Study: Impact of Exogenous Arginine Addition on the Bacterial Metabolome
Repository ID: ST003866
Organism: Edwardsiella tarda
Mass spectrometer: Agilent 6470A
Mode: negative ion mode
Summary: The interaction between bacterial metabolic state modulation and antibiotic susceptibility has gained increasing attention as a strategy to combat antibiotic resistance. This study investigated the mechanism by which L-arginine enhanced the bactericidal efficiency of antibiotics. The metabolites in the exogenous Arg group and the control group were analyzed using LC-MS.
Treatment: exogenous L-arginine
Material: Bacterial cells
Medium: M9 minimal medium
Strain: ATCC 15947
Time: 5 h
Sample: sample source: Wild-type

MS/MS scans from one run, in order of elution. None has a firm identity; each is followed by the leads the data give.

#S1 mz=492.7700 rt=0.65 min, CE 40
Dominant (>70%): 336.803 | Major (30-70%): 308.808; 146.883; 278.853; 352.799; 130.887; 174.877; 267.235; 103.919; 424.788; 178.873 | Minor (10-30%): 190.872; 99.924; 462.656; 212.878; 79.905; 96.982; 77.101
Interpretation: Likely inorganic or metal-containing ion. Estimated probability 0.65.

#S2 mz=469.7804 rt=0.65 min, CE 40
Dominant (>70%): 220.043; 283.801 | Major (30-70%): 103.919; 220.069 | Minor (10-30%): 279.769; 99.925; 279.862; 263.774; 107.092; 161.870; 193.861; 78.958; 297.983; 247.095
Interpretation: Likely inorganic or metal-containing ion. Estimated probability 0.65.

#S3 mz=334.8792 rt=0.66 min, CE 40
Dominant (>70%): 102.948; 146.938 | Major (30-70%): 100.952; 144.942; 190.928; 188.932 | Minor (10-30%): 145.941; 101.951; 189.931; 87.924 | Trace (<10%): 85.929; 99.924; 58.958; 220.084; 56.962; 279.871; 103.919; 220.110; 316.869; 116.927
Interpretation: Likely inorganic or metal-containing ion. Estimated probability 0.80. The spectrum may be mixed.

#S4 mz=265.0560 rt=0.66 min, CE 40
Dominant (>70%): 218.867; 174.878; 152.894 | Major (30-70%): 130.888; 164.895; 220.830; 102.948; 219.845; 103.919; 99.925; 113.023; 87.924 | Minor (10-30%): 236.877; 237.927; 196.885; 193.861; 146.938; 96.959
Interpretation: Likely inorganic or metal-containing ion. Estimated probability 0.80.

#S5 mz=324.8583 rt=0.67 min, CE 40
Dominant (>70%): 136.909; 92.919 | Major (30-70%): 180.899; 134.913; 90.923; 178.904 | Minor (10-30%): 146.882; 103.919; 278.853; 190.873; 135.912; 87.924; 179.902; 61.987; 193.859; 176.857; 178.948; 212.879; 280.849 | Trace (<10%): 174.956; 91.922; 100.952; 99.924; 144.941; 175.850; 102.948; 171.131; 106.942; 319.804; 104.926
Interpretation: Likely inorganic or metal-containing ion. Estimated probability 0.80. The spectrum may be mixed.

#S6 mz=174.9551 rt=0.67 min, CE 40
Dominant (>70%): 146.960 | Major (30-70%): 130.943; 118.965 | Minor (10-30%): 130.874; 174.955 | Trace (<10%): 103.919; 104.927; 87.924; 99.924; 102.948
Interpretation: Likely inorganic or metal-containing ion. Estimated probability 0.80.

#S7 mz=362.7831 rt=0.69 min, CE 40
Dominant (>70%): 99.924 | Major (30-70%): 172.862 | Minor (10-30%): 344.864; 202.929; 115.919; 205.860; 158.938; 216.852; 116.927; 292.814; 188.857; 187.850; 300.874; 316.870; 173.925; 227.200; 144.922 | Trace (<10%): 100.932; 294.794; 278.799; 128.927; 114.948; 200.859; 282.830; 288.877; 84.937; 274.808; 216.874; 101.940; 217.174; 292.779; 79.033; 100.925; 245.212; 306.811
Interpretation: Likely inorganic or metal-containing ion. Estimated probability 0.80. The spectrum may be mixed.

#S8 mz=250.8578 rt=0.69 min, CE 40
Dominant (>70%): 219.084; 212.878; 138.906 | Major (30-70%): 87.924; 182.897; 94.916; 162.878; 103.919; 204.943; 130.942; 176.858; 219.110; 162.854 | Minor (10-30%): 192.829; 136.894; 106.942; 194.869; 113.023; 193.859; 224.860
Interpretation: Likely inorganic or metal-containing ion. Estimated probability 0.80. The spectrum may be mixed.

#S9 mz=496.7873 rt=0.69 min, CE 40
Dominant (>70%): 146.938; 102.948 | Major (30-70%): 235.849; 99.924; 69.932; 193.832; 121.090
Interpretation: Likely inorganic or metal-containing ion. Estimated probability 0.65.

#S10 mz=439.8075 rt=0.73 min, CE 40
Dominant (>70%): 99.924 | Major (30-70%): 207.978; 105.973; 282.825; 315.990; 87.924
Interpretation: Likely inorganic or metal-containing ion. Estimated probability 0.65.

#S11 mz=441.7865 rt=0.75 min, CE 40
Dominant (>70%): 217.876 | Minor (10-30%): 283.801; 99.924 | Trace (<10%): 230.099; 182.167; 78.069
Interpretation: Likely inorganic or metal-containing ion. Estimated probability 0.65. The spectrum may be mixed.

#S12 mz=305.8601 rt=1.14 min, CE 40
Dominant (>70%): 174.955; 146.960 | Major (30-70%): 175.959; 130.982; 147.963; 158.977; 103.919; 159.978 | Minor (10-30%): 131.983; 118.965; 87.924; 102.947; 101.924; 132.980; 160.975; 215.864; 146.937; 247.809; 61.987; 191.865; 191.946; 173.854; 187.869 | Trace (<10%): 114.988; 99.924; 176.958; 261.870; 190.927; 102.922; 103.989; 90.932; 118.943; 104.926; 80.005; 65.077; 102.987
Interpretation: Likely inorganic or metal-containing ion. Estimated probability 0.80.

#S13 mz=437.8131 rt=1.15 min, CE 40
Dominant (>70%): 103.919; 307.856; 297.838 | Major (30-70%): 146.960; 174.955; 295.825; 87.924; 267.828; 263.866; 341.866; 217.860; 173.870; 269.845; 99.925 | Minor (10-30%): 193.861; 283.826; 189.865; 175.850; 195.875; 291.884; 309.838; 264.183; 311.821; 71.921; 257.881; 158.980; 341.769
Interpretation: Likely inorganic or metal-containing ion. Estimated probability 0.80.

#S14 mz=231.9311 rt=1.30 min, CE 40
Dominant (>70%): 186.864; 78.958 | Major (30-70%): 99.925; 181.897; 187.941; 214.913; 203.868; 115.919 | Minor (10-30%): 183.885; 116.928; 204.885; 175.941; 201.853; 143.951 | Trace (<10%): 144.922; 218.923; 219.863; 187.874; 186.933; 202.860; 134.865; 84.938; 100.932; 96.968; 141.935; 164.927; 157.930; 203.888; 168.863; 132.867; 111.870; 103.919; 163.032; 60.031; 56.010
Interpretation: Likely inorganic or metal-containing ion. This scan alone may not settle the call. Estimated probability 0.78.

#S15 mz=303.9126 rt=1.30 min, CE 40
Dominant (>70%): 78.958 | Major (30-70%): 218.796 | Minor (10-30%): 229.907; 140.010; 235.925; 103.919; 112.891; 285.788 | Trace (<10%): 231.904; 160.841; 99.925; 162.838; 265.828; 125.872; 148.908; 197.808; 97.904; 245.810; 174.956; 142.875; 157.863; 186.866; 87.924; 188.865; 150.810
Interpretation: Likely inorganic or metal-containing ion. Estimated probability 0.80. The spectrum may be mixed.
